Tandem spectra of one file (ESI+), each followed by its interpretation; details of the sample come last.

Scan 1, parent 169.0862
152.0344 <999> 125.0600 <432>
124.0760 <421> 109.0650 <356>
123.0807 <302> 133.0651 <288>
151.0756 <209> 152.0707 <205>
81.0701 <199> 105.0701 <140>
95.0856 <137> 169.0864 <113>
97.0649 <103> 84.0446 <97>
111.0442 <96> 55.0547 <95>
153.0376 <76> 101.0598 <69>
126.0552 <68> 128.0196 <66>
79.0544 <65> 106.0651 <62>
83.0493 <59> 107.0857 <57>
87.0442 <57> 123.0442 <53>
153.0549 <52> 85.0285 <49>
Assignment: Ion C9H13O3+, likely [M+H]+ of C9H12O3; structure open. Elutes at 77 s.
Fragment ions: 169.0864 = precursor | 153.0549 = C8H9O3+ loss of CH4 | 151.0756 = C9H11O2+ loss of H2O | 133.0651 = C9H9O+ loss of 2 H2O | 125.0600 = C7H9O2+ loss of C2H4O | 123.0807 = C8H11O+ loss of CH2O2 | 123.0442 = C7H7O2+ loss of C2H6O | 111.0442 = C6H7O2+ loss of C3H6O | 109.0650 = C7H9O+ loss of C2H4O2 | 107.0857 = C8H11+ loss of CH2O3 | 105.0701 = C8H9+ loss of CH2O2 + H2O | 101.0598 = C5H9O2+ loss of C4H4O | 97.0649 = C6H9O+ loss of C3H4O2 | 95.0856 = C7H11+ loss of C2H2O3 | 87.0442 = C4H7O2+ loss of C5H6O | 85.0285 = C4H5O2+ loss of C5H8O | 83.0493 = C5H7O+ loss of C4H6O2 | 81.0701 = C6H9+ loss of C3H4O3 | 79.0544 = C6H7+ loss of C3H6O3 | 55.0547 = C4H7+ loss of C5H6O3

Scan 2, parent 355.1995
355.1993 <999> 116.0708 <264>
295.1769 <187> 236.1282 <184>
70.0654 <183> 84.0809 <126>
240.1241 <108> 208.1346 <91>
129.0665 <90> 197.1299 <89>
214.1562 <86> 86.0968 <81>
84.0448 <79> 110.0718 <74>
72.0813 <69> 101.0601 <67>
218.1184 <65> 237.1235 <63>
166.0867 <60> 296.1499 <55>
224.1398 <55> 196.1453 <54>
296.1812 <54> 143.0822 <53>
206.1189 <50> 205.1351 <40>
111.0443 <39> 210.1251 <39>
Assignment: Fragments with one fitting formula: 166.0867 C9H12NO2+, 143.0822 C6H11N2O2+, 129.0665 C5H9N2O2+, 116.0708 C5H10NO2+, 111.0443 C6H7O2+, 101.0601 C5H9O2+, 86.0968 C5H12N+, 84.0809 C5H10N+, 84.0448 C4H6NO+, 72.0813 C4H10N+, 70.0654 C4H8N+. Possible markers: 86.0968 (leucine or isoleucine immonium), 84.0809 (lysine or pipecolate immonium), 84.0448 (glutamate or glutamine fragment). Elutes at 77 s.

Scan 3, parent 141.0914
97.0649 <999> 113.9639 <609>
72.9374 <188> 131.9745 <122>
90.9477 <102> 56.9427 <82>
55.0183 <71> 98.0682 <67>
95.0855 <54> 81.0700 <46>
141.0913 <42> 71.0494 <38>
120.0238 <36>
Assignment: The ion is C8H13O2+. Some main peaks are unassigned, so the spectrum may be mixed. Elutes at 77 s.

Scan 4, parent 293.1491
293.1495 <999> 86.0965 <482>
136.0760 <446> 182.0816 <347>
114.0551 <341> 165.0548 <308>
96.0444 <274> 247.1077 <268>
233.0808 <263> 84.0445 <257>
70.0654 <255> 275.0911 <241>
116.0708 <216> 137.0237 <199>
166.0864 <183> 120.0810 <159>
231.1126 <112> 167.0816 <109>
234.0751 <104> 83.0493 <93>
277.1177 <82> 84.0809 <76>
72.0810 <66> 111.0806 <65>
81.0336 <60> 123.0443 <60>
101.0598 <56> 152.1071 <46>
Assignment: Best ion formula, uncertain: C15H21N2O4+. A better scan would help confirm this. Elutes at 78 s.
Fragment ions: 293.1495 = precursor | 277.1177 = C14H17N2O4+ loss of CH4 | 247.1077 = C13H15N2O3+ loss of C2H6O | 233.0808 = C13H13O4+ loss of C2H8N2 | 231.1126 = C13H15N2O2+ loss of C2H6O2 | 182.0816 = C9H12NO3+ loss of C6H9NO | 167.0816 = C8H11N2O2+ loss of C7H10O2 | 166.0864 = C9H12NO2+ loss of C6H9NO2 | 165.0548 = C9H9O3+ loss of C6H12N2O | 152.1071 = C9H14NO+ loss of C6H7NO3 | 137.0237 = C7H5O3+ loss of C8H16N2O | 136.0760 = C8H10NO+ loss of C7H11NO3 | 123.0443 = C7H7O2+ loss of C8H14N2O2 | 120.0810 = C8H10N+ loss of C7H11NO4 | 116.0708 = C5H10NO2+ loss of C10H11NO2 | 114.0551 = C5H8NO2+ loss of C10H13NO2 | 111.0806 = C7H11O+ loss of C8H10N2O3 | 101.0598 = C5H9O2+ loss of C10H12N2O2 | 96.0444 = C5H6NO+ loss of C10H15NO3 | 86.0965 = C5H12N+ | 84.0809 = C5H10N+ | 84.0445 = C4H6NO+ | 83.0493 = C5H7O+ | 81.0336 = C5H5O+ | 72.0810 = C4H10N+ | 70.0654 = C4H8N+

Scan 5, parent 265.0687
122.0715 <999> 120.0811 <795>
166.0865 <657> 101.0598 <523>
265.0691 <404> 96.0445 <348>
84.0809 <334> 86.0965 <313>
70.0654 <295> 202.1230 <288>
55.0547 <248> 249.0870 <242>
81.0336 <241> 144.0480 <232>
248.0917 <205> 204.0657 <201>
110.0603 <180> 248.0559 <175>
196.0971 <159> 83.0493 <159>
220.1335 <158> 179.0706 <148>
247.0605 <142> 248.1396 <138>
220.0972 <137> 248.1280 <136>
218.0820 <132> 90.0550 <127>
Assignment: Fragments with one fitting formula: 122.0715 C6H8N3+, 110.0603 C6H8NO+, 101.0598 C5H9O2+, 96.0445 C5H6NO+, 90.0550 C3H8NO2+, 86.0965 C5H12N+, 84.0809 C5H10N+, 83.0493 C5H7O+, 81.0336 C5H5O+, 70.0654 C4H8N+, 55.0547 C4H7+. Possible markers: 86.0965 (leucine or isoleucine immonium), 84.0809 (lysine or pipecolate immonium), 70.0654 (proline immonium). Elutes at 78 s.

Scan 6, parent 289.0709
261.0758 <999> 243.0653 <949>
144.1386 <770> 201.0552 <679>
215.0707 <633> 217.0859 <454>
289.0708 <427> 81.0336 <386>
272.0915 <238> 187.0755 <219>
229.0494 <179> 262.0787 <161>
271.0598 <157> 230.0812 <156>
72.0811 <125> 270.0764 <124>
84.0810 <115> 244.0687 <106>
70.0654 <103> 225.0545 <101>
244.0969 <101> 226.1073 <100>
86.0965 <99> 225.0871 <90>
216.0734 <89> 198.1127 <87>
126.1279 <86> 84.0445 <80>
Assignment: Precursor loses CO to 261.0758, CH2O2 to 243.0653, C2H4O2 to 229.0494, C2H2O3 to 215.0707. Fragments with one fitting formula: 86.0965 C5H12N+, 84.0810 C5H10N+, 84.0445 C4H6NO+, 81.0336 C5H5O+, 72.0811 C4H10N+, 70.0654 C4H8N+. Elutes at 79 s.

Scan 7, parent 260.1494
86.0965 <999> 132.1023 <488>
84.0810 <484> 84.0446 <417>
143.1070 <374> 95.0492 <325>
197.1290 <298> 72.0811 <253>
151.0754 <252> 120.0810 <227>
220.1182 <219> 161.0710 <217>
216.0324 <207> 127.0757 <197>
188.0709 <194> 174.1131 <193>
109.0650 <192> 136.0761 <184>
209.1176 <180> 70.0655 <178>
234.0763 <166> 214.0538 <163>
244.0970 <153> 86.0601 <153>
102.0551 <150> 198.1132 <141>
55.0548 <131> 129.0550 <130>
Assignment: Best ion formula, uncertain: C12H22NO5+. Class: Carboxylic acids and derivatives. Elutes at 79 s.
Fragment ions: 220.1182 = C9H18NO5+ loss of C3H4 | 198.1132 = C10H16NO3+ loss of C2H6O2 | 174.1131 = C8H16NO3+ loss of C4H6O2 | 151.0754 = C9H11O2+ loss of C3H11NO3 | 143.1070 = C8H15O2+ loss of C4H7NO3 | 136.0761 = C8H10NO+ loss of C4H12O4 | 132.1023 = C6H14NO2+ loss of C6H8O3 | 129.0550 = C6H9O3+ loss of C6H13NO2 | 127.0757 = C7H11O2+ loss of C5H11NO3 | 120.0810 = C8H10N+ loss of C4H12O5 | 109.0650 = C7H9O+ loss of C5H13NO4 | 102.0551 = C4H8NO2+ loss of C8H14O3 | 95.0492 = C6H7O+ loss of C6H15NO4 | 86.0965 = C5H12N+ loss of C7H10O5 | 86.0601 = C4H8NO+ loss of C8H14O4 | 84.0810 = C5H10N+ loss of C7H12O5 | 84.0446 = C4H6NO+ loss of C8H16O4 | 72.0811 = C4H10N+ loss of C8H12O5 | 70.0655 = C4H8N+ loss of C8H14O5 | 55.0548 = C4H7+

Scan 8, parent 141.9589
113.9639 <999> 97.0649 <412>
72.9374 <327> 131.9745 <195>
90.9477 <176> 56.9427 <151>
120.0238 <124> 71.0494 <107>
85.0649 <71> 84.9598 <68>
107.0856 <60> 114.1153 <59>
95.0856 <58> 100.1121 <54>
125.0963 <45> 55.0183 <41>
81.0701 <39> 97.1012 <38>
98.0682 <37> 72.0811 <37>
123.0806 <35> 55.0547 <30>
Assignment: Likely iron adduct ion: FeC3H4NO2+. Elutes at 81 s.

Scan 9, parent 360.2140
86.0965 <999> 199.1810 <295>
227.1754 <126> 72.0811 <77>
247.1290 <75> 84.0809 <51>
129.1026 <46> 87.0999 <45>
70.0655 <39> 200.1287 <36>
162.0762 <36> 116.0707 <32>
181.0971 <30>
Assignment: Ion C16H30N3O6+, likely [M+H]+ of C16H29N3O6; structure open. Elutes at 81 s.
Candidates for C16H29N3O6 [M+H]+, with the chance of each: Ile-Ile-Asp, CCC(C)C(N)C(=O)NC(C(=O)NC(CC(=O)O)C(=O)O)C(C)CC (0.11) | Ile-Leu-Asp, CCC(C)C(N)C(=O)NC(CC(C)C)C(=O)NC(CC(=O)O)C(=O)O (0.09) | Leu-Ile-Asp, CCC(C)C(NC(=O)C(N)CC(C)C)C(=O)NC(CC(=O)O)C(=O)O (0.08) | Leu-Leu-Asp, CC(C)CC(N)C(=O)NC(CC(C)C)C(=O)NC(CC(=O)O)C(=O)O (0.06) | something else (0.66)
Fragment ions: 247.1290 = C10H19N2O5+ loss of C6H11NO | 227.1754 = C12H23N2O2+ loss of C4H7NO4 | 199.1810 = C11H23N2O+ loss of C5H7NO5 | 129.1026 = C6H13N2O+ | 86.0965 = C5H12N+ | 84.0809 = C5H10N+ | 72.0811 = C4H10N+

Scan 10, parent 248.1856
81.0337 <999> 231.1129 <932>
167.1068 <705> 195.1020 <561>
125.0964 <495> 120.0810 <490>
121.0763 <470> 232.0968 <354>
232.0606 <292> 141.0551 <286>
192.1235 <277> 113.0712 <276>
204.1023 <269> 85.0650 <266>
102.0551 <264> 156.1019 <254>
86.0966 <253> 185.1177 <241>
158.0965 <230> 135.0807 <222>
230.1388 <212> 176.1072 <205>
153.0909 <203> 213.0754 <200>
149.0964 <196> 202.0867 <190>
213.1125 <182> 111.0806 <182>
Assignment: Best ion formula, uncertain: C12H26NO4+. Elutes at 82 s.
Fragment ions: 192.1235 = C8H18NO4+ loss of C4H8 | 185.1177 = C10H17O3+ loss of C2H9NO | 167.1068 = C10H15O2+ loss of C2H11NO2 | 153.0909 = C9H13O2+ loss of C3H13NO2 | 149.0964 = C10H13O+ loss of C2H13NO3 | 135.0807 = C9H11O+ loss of C3H15NO3 | 125.0964 = C8H13O+ loss of C4H13NO3 | 111.0806 = C7H11O+ loss of C5H15NO3 | 85.0650 = C5H9O+ loss of C7H17NO3 | 81.0337 = C5H5O+ loss of C7H21NO3

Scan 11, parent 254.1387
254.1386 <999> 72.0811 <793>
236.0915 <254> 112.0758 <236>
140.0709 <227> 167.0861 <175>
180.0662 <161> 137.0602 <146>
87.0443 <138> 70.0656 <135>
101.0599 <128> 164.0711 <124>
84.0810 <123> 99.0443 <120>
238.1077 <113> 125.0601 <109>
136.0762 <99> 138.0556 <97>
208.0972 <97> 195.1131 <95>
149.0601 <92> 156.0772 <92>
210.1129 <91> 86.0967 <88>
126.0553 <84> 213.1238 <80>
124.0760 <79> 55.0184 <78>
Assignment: Ion C13H20NO4+, likely [M+H]+ of C13H19NO4; structure open. Elutes at 82 s.
Candidates for C13H19NO4 [M+H]+, with the chance of each: CC(C)C(NCCc1ccc(O)c(O)c1)C(=O)O (0.07) | 2-(butylamino)-3-(3,4-dihydroxyphenyl)propanoic acid, CCCCNC(Cc1ccc(O)c(O)c1)C(=O)O (0.05) | something else (0.88)
Fragment ions: 254.1386 = precursor | 238.1077 = C12H16NO4+ loss of CH4 | 210.1129 = C11H16NO3+ loss of C2H4O | 208.0972 = C11H14NO3+ loss of C2H6O | 180.0662 = C9H10NO3+ loss of C4H10O | 164.0711 = C9H10NO2+ loss of C4H10O2 | 149.0601 = C9H9O2+ loss of C4H11NO2 | 140.0709 = C7H10NO2+ loss of C6H10O2 | 138.0556 = C7H8NO2+ loss of C6H12O2 | 137.0602 = C8H9O2+ loss of C5H11NO2 | 136.0762 = C8H10NO+ loss of C5H10O3 | 126.0553 = C6H8NO2+ loss of C7H12O2 | 125.0601 = C7H9O2+ loss of C6H11NO2 | 124.0760 = C7H10NO+ loss of C6H10O3 | 112.0758 = C6H10NO+ loss of C7H10O3 | 101.0599 = C5H9O2+ loss of C8H11NO2 | 99.0443 = C5H7O2+ loss of C8H13NO2 | 87.0443 = C4H7O2+ loss of C9H13NO2 | 86.0967 = C5H12N+ loss of C8H8O4 | 84.0810 = C5H10N+ loss of C8H10O4 | 72.0811 = C4H10N+ loss of C9H10O4 | 70.0656 = C4H8N+ loss of C9H12O4 | 55.0184 = C3H3O+ loss of C10H17NO3

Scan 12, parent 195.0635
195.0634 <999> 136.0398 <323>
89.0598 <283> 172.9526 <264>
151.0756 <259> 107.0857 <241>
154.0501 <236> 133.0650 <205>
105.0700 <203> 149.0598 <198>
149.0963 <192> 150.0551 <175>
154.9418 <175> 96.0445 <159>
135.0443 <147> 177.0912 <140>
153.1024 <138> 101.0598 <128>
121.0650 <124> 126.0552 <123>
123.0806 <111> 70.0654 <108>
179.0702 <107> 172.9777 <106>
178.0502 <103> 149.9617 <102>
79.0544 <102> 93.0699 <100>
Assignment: Fragments with one fitting formula: 154.0501 C7H8NO3+, 126.0552 C6H8NO2+, 123.0806 C8H11O+, 121.0650 C8H9O+, 107.0857 C8H11+, 105.0700 C8H9+, 101.0598 C5H9O2+, 93.0699 C7H9+, 89.0598 C4H9O2+, 79.0544 C6H7+. Possible markers: 89.0598 (polyethylene glycol unit). Elutes at 83 s.

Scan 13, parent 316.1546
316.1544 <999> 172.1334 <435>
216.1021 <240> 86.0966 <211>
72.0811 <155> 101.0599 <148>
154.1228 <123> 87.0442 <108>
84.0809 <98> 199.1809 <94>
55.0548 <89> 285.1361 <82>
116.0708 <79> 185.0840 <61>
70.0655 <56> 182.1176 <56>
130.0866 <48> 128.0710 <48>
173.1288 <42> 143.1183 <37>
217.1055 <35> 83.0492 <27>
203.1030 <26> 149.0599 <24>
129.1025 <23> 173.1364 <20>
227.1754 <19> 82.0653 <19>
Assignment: Best ion formula, uncertain: C18H22NO4+. Elutes at 86 s.
Fragment ions: 316.1544 = precursor | 285.1361 = C17H19NO3+• | 216.1021 = C13H14NO2+ loss of C5H8O2 | 185.0840 = C12H11NO+• | 182.1176 = C10H16NO2+ loss of C8H6O2 | 154.1228 = C9H16NO+ loss of C9H6O3 | 149.0599 = C9H9O2+ loss of C9H13NO2 | 130.0866 = C6H12NO2+ loss of C12H10O2 | 128.0710 = C6H10NO2+ loss of C12H12O2 | 116.0708 = C5H10NO2+ | 101.0599 = C5H9O2+ | 87.0442 = C4H7O2+ | 86.0966 = C5H12N+ | 84.0809 = C5H10N+ | 83.0492 = C5H7O+ | 82.0653 = C5H8N+ | 72.0811 = C4H10N+ | 70.0655 = C4H8N+ | 55.0548 = C4H7+

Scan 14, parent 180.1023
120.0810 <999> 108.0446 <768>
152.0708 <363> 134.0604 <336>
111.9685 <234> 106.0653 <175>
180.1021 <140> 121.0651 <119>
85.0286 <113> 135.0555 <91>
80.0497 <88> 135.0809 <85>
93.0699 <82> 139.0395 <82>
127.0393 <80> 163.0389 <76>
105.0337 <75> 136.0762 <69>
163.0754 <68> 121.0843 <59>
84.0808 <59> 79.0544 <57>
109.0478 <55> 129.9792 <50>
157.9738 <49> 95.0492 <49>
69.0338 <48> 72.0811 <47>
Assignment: Likely Methyl l-phenylalaninate, COC(=O)C(N)Cc1ccccc1 or a close isomer (C10H13NO2, [M+H]+). Class: Carboxylic acids and derivatives. Elutes at 86 s.
Candidates for C10H13NO2 [M+H]+, with the chance of each: Methyl l-phenylalaninate, COC(=O)C(N)Cc1ccccc1 (0.44) | something else (0.56)
Fragment ions: 180.1021 = precursor | 163.0754 = C10H11O2+ loss of NH3 | 152.0708 = C8H10NO2+ loss of C2H4 | 136.0762 = C8H10NO+ loss of C2H4O | 135.0809 = C9H11O+ loss of CH3NO | 134.0604 = C8H8NO+ loss of C2H6O | 121.0651 = C8H9O+ loss of C2H5NO | 120.0810 = C8H10N+ loss of C2H4O2 | 108.0446 = C6H6NO+ loss of C4H8O | 106.0653 = C7H8N+ loss of C3H6O2 | 105.0337 = C7H5O+ loss of C3H9NO | 95.0492 = C6H7O+ loss of C4H7NO | 93.0699 = C7H9+ loss of C3H5NO2 | 85.0286 = C4H5O2+ loss of C6H9N | 84.0808 = C5H10N+ loss of C5H4O2 | 80.0497 = C5H6N+ loss of C5H8O2 | 79.0544 = C6H7+ loss of C4H7NO2 | 72.0811 = C4H10N+ loss of C6H4O2 | 69.0338 = C4H5O+ loss of C6H9NO

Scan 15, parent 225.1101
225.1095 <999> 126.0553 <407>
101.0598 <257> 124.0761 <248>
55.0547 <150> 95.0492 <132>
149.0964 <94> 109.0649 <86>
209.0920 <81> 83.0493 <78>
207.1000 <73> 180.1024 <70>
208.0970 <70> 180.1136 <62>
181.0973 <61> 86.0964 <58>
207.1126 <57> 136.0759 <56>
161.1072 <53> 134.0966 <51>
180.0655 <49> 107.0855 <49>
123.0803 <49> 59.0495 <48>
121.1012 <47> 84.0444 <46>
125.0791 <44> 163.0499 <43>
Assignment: Precursor loses H2O to 207.1000. Fragments with one fitting formula: 161.1072 C10H13N2+, 134.0966 C9H12N+, 123.0803 C8H11O+, 101.0598 C5H9O2+, 86.0964 C5H12N+, 83.0493 C5H7O+, 59.0495 C3H7O+, 55.0547 C4H7+. Tentative formulas, best first: C8H13N6O2+ 0.48. Elutes at 87 s.

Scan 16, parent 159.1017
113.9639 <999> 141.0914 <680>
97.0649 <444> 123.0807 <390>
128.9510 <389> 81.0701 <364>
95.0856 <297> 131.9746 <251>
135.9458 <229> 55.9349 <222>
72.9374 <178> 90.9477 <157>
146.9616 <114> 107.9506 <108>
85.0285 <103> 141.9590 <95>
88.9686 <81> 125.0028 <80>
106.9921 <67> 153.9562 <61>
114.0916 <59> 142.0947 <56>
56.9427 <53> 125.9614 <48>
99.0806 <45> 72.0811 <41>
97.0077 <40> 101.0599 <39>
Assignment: Ion C8H15O3+, likely [M+H]+ of C8H14O3; structure open. Some main peaks are unassigned, so the spectrum may be mixed. Elutes at 88 s.

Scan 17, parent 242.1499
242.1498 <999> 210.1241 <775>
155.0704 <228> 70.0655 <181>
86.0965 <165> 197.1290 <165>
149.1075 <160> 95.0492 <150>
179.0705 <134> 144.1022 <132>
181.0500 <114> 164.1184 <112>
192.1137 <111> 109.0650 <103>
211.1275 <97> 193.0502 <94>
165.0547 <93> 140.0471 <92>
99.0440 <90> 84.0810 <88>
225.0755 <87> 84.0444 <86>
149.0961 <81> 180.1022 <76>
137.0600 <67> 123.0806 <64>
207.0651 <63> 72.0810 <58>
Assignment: Ion C11H20N3O3+, likely [M+H]+ of C11H19N3O3; structure open. A better scan would help confirm this. Elutes at 88 s.
Fragment ions: 242.1498 = precursor | 210.1241 = C10H16N3O2+ loss of CH4O | 197.1290 = C10H17N2O2+ loss of CH3NO | 192.1137 = C10H14N3O+ loss of CH6O2 | 180.1022 = C10H14NO2+ loss of CH6N2O | 164.1184 = C9H14N3+ loss of C2H6O3 | 155.0704 = C8H11O3+ loss of C3H9N3 | 149.1075 = C9H13N2+ loss of C2H7NO3 | 149.0961 = C10H13O+ loss of CH7N3O2 | 144.1022 = C7H14NO2+ loss of C4H6N2O | 140.0471 = C7H8O3+• | 137.0600 = C8H9O2+ loss of C3H11N3O | 123.0806 = C8H11O+ loss of C3H9N3O2 | 109.0650 = C7H9O+ loss of C4H11N3O2 | 99.0440 = C5H7O2+ loss of C6H13N3O | 95.0492 = C6H7O+ loss of C5H13N3O2 | 86.0965 = C5H12N+ loss of C6H8N2O3 | 84.0810 = C5H10N+ loss of C6H10N2O3 | 84.0444 = C4H6NO+ loss of C7H14N2O2 | 72.0810 = C4H10N+ loss of C7H10N2O3 | 70.0655 = C4H8N+ loss of C7H12N2O3

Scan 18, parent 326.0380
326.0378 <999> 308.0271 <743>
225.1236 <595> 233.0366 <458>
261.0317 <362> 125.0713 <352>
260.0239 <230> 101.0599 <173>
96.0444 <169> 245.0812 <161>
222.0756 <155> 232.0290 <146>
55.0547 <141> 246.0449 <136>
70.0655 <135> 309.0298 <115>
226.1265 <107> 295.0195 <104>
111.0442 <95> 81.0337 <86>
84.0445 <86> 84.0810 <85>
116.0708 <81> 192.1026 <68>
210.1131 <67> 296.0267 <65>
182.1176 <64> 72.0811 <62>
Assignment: Tentatively Urothion, CSc1c(C(O)CO)sc2nc3nc(N)[nH]c(=O)c3nc12 (C11H11N5O3S2, [M+H]+). Class: Pteridines and derivatives. Elutes at 90 s.
Candidates for C11H11N5O3S2 [M+H]+, with the chance of each: Urothion, CSc1c(C(O)CO)sc2nc3nc(N)[nH]c(=O)c3nc12 (0.70) | something else (0.30)
Fragment ions: 326.0378 = precursor | 308.0271 = C11H10N5O2S2+ loss of H2O | 296.0267 = C10H10N5O2S2+ loss of CH2O | 295.0195 = C10H9N5O2S2+• | 261.0317 = C10H7N5O2S+• | 260.0239 = C10H6N5O2S+ loss of CH6OS | 246.0449 = C10H8N5OS+ loss of CH4O2S | 233.0366 = C9H7N5OS+• | 232.0290 = C9H6N5OS+ loss of C2H6O2S | 222.0756 = C9H10N4O3+• | 125.0713 = C6H9N2O+ | 111.0442 = C6H7O2+ | 101.0599 = C5H9O2+ | 96.0444 = C5H6NO+ | 84.0445 = C4H6NO+ | 81.0337 = C5H5O+ | 70.0655 = C4H8N+ | 55.0547 = C4H7+

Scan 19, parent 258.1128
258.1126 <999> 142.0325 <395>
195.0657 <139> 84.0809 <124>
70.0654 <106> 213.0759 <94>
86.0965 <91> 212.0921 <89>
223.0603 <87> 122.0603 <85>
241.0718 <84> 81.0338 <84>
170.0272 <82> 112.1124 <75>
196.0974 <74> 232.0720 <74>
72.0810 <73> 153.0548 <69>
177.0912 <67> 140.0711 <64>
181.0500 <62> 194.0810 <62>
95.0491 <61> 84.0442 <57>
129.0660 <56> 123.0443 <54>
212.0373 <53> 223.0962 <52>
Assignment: Best ion formula, uncertain: C15H16NO3+. A better scan would help confirm this. Elutes at 90 s.

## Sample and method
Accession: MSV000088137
